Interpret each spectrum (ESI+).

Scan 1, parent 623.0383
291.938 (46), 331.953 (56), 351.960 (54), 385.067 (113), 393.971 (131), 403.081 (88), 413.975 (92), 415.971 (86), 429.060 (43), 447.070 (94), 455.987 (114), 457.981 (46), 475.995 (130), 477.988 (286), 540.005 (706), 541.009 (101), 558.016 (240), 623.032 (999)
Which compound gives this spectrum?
Reads as inorganic or metal-containing ion. A better scan would help confirm this. RT 1.7 min.

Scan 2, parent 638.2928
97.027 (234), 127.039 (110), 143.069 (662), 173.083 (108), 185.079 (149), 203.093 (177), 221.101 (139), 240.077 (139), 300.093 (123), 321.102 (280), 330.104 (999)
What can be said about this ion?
Fragments with one fitting formula: 143.069 C7H11O3+, 127.039 C6H7O3+. RT 0.5 min.

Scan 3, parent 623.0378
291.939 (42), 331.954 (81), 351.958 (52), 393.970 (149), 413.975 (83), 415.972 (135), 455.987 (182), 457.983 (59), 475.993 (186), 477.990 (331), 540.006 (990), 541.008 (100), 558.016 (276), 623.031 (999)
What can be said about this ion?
Reads as inorganic or metal-containing ion. A better scan would help confirm this. RT 1.2 min.

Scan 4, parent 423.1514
363.124 (135, C13H24NaO10+ loss of C2H4O2), 405.138 (92), 423.147 (999, C15H28NaO12+ precursor)
Which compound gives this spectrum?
Ion C15H28NaO12+, likely [M+Na]+ of C15H28O12; structure open. A better scan would help confirm this. RT 0.3 min.

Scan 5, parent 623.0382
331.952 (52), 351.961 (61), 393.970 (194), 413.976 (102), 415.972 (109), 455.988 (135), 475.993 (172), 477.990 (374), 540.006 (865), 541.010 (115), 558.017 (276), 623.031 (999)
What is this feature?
Reads as inorganic or metal-containing ion. A better scan would help confirm this. RT 0.6 min.

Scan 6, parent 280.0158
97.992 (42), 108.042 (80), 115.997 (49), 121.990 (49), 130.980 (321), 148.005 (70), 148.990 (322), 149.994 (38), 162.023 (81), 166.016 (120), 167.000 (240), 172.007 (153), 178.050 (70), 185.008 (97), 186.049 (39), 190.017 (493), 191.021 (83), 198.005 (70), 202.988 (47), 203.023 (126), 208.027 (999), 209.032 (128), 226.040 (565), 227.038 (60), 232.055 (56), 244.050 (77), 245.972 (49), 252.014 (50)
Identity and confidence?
Reads as metal adduct ion. RT 1.7 min.

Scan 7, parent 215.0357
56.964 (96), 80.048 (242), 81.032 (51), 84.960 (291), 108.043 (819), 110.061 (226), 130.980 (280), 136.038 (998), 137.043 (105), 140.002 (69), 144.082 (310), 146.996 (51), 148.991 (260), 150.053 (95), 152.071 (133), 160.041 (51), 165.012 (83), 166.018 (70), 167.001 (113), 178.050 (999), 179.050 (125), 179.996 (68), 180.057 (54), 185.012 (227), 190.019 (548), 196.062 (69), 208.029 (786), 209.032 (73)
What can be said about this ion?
Likely calcium adduct ion: CaC6H11N2O4+. RT 1.7 min.

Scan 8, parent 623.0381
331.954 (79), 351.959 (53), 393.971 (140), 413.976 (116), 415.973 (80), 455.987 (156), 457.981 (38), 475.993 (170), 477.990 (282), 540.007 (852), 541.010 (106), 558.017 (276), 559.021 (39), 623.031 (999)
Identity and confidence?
Reads as inorganic or metal-containing ion. A better scan would help confirm this. RT 0.1 min.

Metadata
Source: Homo sapiens
Mass spectrometer: maXis
Preparation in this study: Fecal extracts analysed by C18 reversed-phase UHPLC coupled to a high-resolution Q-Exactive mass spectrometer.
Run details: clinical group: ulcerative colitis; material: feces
Dataset: IBD Severity Part 2 Human Samples
Repository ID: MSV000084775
